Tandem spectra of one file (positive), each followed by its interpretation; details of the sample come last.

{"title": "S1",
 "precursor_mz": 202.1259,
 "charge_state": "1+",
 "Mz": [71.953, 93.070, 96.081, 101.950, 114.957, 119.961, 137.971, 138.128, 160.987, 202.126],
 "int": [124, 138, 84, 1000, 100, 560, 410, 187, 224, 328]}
Ion formula probably C10H20NOS+. Much of the strong signal is not assigned to this ion. Retention 3.5 min.

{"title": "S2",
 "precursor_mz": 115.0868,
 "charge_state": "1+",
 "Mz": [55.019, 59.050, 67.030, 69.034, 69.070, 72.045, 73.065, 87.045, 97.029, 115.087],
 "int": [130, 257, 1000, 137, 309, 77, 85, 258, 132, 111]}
Likely formula C5H10N2O ([M+H]+, ion C5H11N2O+). Retention 3.6 min.
Assigned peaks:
- 55.019 = C3H3O+ (C2H8N2 lost)
- 59.050 = C3H7O+ (C2H4N2 lost)
- 67.030 = C3H3N2+ (C2H8O lost)
- 72.045 = C3H6NO+ (C2H5N lost)
- 73.065 = C4H9O+ (CH2N2 lost)
- 115.087 = C5H11N2O+ (precursor)

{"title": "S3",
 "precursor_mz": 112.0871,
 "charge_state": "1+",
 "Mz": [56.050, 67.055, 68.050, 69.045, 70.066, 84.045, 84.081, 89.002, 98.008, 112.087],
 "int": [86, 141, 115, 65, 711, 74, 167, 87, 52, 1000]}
Likely formula C5H9N3 ([M+H]+, ion C5H10N3+). Retention 3.6 min.
Assigned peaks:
- 56.050 = C3H6N+ (C2H4N2 lost)
- 68.050 = C4H6N+ (CH4N2 lost)
- 69.045 = C3H5N2+ (C2H5N lost)
- 70.066 = C4H8N+ (CH2N2 lost)
- 112.087 = C5H10N3+ (precursor)

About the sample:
Organism or sample type: Arabidopsis thaliana
MS platform: Q Exactive
Run details: treatment: wounding; method: C18 reverse phase, positive ESI, Q Exactive; setting: far-red enriched light; material: leaves; genotype: sulfotransferase 2a mutant; extract: methanol-water (1:1); time: 1 h after wounding
Dataset: Athaliana WT mutant 0-6h positive mode
